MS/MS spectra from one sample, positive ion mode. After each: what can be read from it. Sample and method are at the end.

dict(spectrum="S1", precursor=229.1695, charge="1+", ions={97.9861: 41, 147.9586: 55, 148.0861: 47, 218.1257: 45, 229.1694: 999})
Ion formula probably C15H21N2+. This scan alone may not settle the call. Observed at 513 s.

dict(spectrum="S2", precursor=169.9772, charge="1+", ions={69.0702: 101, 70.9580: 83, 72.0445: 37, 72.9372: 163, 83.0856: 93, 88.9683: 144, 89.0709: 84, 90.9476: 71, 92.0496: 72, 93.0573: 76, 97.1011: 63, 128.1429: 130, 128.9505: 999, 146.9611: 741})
Reads as inorganic or metal-containing ion. Observed at 517 s.

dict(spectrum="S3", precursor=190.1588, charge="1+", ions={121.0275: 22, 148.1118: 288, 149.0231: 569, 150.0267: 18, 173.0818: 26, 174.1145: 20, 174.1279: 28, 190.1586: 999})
Mass differences fit C3H6 to 148.1118. Composition C13H20N+; not identified further. This scan alone may not settle the call. Observed at 518 s.

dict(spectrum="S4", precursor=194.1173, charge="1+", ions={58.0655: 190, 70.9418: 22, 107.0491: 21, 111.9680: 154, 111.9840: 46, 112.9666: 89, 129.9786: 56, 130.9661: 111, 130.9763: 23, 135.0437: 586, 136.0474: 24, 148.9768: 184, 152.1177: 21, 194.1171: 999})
Mass differences fit C3H9N to 135.0437. Fragments: 135.0437 C8H7O2+, 58.0655 C3H8N+. Likely formula C11H16NO2 ([M]+, ion C11H16NO2+). Observed at 520 s.
Candidates for C11H16NO2 [M]+, with the chance of each: (4-carboxyphenyl)methyl-trimethylazanium, C[N+](C)(C)Cc1ccc(C(=O)O)cc1: 53%; not listed: 47%

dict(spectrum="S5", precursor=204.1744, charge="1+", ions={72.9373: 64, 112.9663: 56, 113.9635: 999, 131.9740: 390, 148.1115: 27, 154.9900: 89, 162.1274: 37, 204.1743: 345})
Ion formula probably C14H22N+. The call may need more than this one scan. Some main peaks are unassigned, so the spectrum may be mixed. Observed at 522 s.

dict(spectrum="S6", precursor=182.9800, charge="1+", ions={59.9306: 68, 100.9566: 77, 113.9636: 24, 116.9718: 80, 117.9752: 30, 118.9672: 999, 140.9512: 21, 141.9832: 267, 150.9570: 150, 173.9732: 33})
Reads as inorganic or metal-containing ion. Observed at 523 s.

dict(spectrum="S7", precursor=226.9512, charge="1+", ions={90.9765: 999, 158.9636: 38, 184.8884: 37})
Reads as inorganic or metal-containing ion. Observed at 523 s.

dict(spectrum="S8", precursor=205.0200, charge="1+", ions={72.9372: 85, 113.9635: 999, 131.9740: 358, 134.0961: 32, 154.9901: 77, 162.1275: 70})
Reads as inorganic or metal-containing ion. Observed at 523 s.

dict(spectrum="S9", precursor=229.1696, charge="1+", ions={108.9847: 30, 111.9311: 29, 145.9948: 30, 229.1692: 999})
Ion formula probably C15H21N2+. This scan alone may not settle the call. Observed at 523 s.

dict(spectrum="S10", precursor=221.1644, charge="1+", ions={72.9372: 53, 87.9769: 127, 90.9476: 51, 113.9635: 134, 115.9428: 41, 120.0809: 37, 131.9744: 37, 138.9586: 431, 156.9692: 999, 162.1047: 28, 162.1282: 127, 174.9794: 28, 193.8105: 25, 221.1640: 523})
Reads as inorganic or metal-containing ion. Observed at 526 s.

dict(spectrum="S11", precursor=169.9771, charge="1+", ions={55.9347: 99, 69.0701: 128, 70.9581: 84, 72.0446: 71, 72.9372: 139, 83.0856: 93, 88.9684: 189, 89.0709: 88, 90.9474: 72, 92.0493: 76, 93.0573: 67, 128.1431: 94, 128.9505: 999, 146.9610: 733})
Reads as inorganic or metal-containing ion. Observed at 527 s.

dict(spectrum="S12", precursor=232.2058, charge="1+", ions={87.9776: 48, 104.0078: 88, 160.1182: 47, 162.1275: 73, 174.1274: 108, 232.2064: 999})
Main product ions: 174.1274 C12H16N+, 162.1275 C11H16N+. Likely formula C16H25N ([M+H]+, ion C16H26N+). Observed at 528 s.

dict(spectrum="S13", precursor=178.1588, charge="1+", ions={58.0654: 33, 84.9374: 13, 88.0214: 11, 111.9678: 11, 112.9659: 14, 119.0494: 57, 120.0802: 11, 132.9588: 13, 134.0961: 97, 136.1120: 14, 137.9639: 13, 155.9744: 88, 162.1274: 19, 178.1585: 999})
Mass differences fit C3H6 to 136.1120. Assigned ions: 162.1274 C11H16N+, 136.1120 C9H14N+, 134.0961 C9H12N+, 58.0654 C3H8N+. Ion formula probably C12H20N+. Observed at 528 s.

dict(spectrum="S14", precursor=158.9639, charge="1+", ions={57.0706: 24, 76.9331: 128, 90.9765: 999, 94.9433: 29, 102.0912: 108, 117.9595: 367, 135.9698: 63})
Reads as inorganic or metal-containing ion. Observed at 529 s.

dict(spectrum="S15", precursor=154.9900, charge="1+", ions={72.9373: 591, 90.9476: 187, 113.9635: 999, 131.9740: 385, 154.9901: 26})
Reads as inorganic or metal-containing ion. Observed at 530 s.

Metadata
MS platform: Q Exactive
Method: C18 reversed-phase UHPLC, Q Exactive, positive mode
Run type: blank
Study: SEED - Rat Cecum
MassIVE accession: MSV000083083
